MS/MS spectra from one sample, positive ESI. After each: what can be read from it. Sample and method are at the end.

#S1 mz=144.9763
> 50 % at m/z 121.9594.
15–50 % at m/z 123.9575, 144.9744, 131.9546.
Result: Likely inorganic or metal-containing ion. RT 9.5 min.

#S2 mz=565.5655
> 50 % at m/z 282.2772 [C18H36NO+], 310.3091 [C20H40NO+], 565.5637 [precursor].
15–50 % at m/z 327.3350 [C20H43N2O+], 299.3047 [C18H39N2O+], 281.2925 [C18H37N2+], 283.2809, 309.3249 [C20H41N2+], 311.3122.
≤ 15 % at m/z 300.3054.
Result: Likely N-[2-(hexadecanoylamino)ethyl]octadecanamide, CCCCCCCCCCCCCCCCCC(=O)NCCNC(=O)CCCCCCCCCCCCCCC or a close isomer (C36H72N2O2, [M+H]+). Likely class: Fatty Acyls. RT 9.5 min.
Chance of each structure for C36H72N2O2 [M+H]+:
N-[2-(hexadecanoylamino)ethyl]octadecanamide, CCCCCCCCCCCCCCCCCC(=O)NCCNC(=O)CCCCCCCCCCCCCCC 73%
not listed 27%

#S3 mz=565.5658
> 50 % at m/z 282.2776 [C18H36NO+], 310.3084 [C20H40NO+], 565.5663 [precursor].
15–50 % at m/z 299.3035 [C18H39N2O+], 327.3361 [C20H43N2O+], 281.2920, 309.3242 [C20H41N2+], 311.3132, 283.2777.
≤ 15 % at m/z 328.3402.
Result: Likely N-[2-(hexadecanoylamino)ethyl]octadecanamide, CCCCCCCCCCCCCCCCCC(=O)NCCNC(=O)CCCCCCCCCCCCCCC or a close isomer (C36H72N2O2, [M+H]+). Likely class: Fatty Acyls. RT 9.5 min.
Chance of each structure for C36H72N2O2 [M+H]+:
N-[2-(hexadecanoylamino)ethyl]octadecanamide, CCCCCCCCCCCCCCCCCC(=O)NCCNC(=O)CCCCCCCCCCCCCCC 73%
not listed 27%

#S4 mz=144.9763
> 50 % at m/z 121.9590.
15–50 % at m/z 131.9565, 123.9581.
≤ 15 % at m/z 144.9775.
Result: Likely inorganic or metal-containing ion. RT 9.5 min.

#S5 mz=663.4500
> 50 % at m/z 495.2640 [C30H40O4P+], 607.3913 [C38H56O4P+ (loss of C4H8)], 663.4539 [precursor], 383.1434, 327.0755 [C18H16O4P+], 439.2030 [C26H32O4P+].
15–50 % at m/z 551.3300 [C34H48O4P+], 496.2607, 608.3983 [C38H57O4P+•], 384.1517.
Result: [M+H]+ of C42H63O4P, probably Tris(2,4-di-tert-butylphenyl)phosphate, CC(C)(C)c1ccc(OP(=O)(Oc2ccc(C(C)(C)C)cc2C(C)(C)C)Oc2ccc(C(C)(C)C)cc2C(C)(C)C)c(C(C)(C)C)c1. Likely class: Organic phosphoric acids and derivatives. RT 9.6 min.
Chance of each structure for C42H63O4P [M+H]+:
Tris(2,4-di-tert-butylphenyl)phosphate, CC(C)(C)c1ccc(OP(=O)(Oc2ccc(C(C)(C)C)cc2C(C)(C)C)Oc2ccc(C(C)(C)C)cc2C(C)(C)C)c(C(C)(C)C)c1 78%
not listed 22%

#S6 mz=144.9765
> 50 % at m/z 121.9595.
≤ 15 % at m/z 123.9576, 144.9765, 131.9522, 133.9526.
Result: Likely inorganic or metal-containing ion. A better scan would help confirm this. RT 9.6 min.

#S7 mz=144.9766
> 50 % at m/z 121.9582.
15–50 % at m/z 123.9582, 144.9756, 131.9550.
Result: Likely inorganic or metal-containing ion. RT 9.6 min.

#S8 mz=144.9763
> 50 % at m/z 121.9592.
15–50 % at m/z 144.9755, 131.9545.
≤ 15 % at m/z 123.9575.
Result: Likely inorganic or metal-containing ion. RT 9.6 min.

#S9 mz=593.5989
> 50 % at m/z 310.3094 [C20H40NO+].
15–50 % at m/z 327.3385 [C20H43N2O+], 593.5986 [precursor], 309.3230, 311.3122.
≤ 15 % at m/z 328.3439.
Result: Tentative composition C38H77N2O2+. The call may need more than this one scan. RT 9.7 min.
Chance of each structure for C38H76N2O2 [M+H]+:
CCCCCCCCCCCCCCCCCC(=O)NCCNC(=O)CCCCCCCCCCCCCCCCC 45%
N-(2-aminoethyl)-N-octadecanoyloctadecanamide, CCCCCCCCCCCCCCCCCC(=O)N(CCN)C(=O)CCCCCCCCCCCCCCCCC 3%
not listed 52%

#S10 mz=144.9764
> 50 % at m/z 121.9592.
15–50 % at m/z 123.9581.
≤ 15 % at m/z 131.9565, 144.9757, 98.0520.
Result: Likely inorganic or metal-containing ion. RT 9.7 min.

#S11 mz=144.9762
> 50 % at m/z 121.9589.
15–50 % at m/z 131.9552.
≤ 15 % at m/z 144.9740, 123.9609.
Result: Likely inorganic or metal-containing ion. RT 9.7 min.

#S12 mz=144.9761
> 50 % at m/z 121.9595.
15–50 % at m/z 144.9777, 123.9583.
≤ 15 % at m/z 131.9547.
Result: Likely inorganic or metal-containing ion. RT 9.7 min.

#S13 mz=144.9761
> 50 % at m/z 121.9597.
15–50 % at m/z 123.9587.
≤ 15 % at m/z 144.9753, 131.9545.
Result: Likely inorganic or metal-containing ion. RT 9.7 min.

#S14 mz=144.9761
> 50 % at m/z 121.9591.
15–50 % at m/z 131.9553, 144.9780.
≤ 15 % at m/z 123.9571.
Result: Likely inorganic or metal-containing ion. RT 9.8 min.

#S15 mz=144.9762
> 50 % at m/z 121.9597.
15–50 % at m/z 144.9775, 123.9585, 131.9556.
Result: Likely inorganic or metal-containing ion. RT 9.8 min.

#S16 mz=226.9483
> 50 % at m/z 90.9675 [C2H3S2+].
15–50 % at m/z 158.9558 [C5H3O2S2+ (loss of H4O2S)], 211.1209.
≤ 15 % at m/z 134.0255, 111.1020, 179.9736, 184.9777, 211.0950, 163.9527, 182.0904.
Result: Tentative composition C5H7O4S3+. A better scan would help confirm this. RT 9.9 min.

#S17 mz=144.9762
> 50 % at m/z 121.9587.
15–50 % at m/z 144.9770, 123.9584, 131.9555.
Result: Likely inorganic or metal-containing ion. RT 9.9 min.

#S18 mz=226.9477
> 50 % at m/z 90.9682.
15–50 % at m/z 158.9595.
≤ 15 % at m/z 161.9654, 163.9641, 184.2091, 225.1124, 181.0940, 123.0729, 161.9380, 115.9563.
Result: Likely inorganic or metal-containing ion. A better scan would help confirm this. RT 9.9 min.

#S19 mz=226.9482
> 50 % at m/z 90.9679 [C2H3S2+].
15–50 % at m/z 158.9747 [C5H3O4S+ (loss of H4S2)].
≤ 15 % at m/z 140.9895, 107.9535, 86.0826, 87.0712, 128.1383, 181.9708, 184.2059, 161.9648.
Result: Tentative composition C5H7O4S3+. A better scan would help confirm this. RT 9.9 min.

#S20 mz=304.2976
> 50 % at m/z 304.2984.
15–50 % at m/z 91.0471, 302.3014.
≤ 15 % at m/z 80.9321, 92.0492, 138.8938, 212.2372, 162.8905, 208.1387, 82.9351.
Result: Composition C21H38N+; not identified further. A better scan would help confirm this. RT 9.9 min.

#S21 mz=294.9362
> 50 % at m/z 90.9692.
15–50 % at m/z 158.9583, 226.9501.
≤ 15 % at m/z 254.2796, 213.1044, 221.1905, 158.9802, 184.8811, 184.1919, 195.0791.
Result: Likely inorganic or metal-containing ion. RT 9.9 min.

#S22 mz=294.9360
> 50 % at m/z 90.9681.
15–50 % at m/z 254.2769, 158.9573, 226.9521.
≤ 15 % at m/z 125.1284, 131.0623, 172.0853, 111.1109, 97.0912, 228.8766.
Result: Unknown. RT 10.0 min.

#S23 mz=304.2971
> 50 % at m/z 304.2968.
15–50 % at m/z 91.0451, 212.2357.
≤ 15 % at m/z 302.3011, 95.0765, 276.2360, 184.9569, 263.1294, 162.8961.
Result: Composition C21H38N+; not identified further. A better scan would help confirm this. RT 10.0 min.

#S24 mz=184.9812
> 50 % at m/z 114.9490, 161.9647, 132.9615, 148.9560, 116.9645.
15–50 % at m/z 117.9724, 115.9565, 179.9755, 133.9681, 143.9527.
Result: Likely inorganic or metal-containing ion. RT 10.0 min.

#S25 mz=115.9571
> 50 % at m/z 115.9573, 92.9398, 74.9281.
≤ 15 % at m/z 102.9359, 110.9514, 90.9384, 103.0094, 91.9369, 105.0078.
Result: Likely inorganic or metal-containing ion. RT 10.0 min.

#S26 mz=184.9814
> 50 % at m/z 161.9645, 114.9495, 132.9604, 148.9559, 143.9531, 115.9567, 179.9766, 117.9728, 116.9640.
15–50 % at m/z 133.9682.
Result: Likely inorganic or metal-containing ion. RT 10.1 min.

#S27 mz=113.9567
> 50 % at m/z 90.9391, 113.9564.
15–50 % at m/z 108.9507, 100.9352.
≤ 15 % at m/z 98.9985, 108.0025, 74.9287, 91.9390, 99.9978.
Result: Likely inorganic or metal-containing ion. RT 10.1 min.

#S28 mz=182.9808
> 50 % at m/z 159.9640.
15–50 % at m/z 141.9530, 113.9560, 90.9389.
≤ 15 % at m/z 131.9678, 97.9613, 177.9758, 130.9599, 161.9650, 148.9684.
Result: Likely inorganic or metal-containing ion. RT 10.1 min.

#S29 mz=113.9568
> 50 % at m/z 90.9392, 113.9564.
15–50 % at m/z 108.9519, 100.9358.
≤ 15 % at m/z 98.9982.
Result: Likely inorganic or metal-containing ion. RT 10.1 min.

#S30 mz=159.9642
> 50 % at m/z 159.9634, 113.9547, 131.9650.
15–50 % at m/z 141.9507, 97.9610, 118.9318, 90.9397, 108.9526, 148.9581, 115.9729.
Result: Likely inorganic or metal-containing ion. A better scan would help confirm this. RT 10.1 min.

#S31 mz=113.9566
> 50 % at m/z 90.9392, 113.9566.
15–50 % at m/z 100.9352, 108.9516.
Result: Likely inorganic or metal-containing ion. RT 10.1 min.

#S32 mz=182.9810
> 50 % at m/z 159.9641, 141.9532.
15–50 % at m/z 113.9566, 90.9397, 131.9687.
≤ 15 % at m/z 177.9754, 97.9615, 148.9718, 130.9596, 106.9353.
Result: Likely inorganic or metal-containing ion. RT 10.1 min.

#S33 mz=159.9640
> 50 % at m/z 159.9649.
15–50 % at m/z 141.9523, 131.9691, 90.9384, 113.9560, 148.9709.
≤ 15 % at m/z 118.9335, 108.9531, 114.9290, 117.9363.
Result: Likely inorganic or metal-containing ion. A better scan would help confirm this. RT 10.1 min.

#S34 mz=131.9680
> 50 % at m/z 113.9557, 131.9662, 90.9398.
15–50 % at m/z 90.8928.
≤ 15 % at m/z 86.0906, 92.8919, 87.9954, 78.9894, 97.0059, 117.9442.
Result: Likely inorganic or metal-containing ion. RT 10.1 min.

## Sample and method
Organism listed for the study: Homo sapiens
Mass spectrometer: maXis
Preparation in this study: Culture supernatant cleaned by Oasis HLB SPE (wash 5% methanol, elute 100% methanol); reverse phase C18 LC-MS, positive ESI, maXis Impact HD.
Material: culture supernatant
Extract: SPE, 100% methanol elution
Setting: aerobic
Strain: Enterococcus faecalis S613
Method: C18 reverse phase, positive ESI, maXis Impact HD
Medium: tryptic soy broth
Data set: HMP cultures full set
